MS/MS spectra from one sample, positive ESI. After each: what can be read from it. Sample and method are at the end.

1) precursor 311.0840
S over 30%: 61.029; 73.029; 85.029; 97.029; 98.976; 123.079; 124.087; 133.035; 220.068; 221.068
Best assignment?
Reads as calcium adduct ion (CaC10H23O6S+). A better scan would help confirm this. Retention time: 0.2 min.

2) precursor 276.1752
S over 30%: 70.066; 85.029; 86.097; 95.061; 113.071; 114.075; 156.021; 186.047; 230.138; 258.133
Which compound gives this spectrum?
Reads as inorganic or metal-containing ion. A better scan would help confirm this. Retention time: 0.3 min.

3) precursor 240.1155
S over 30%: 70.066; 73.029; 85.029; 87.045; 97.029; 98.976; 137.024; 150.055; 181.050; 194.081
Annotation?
Reads as metal adduct ion. A better scan would help confirm this. Retention time: 0.3 min.

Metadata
Source given for the study: chemicals
Instrument: Q Exactive Plus
Preparation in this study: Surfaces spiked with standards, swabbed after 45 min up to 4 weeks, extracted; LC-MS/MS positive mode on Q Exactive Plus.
Dose: 0.01 uM
Time: 10080 min
Setting: Metal surface
Material: cyclobenzaprine
Title: Swabbing Project Massive Documents data
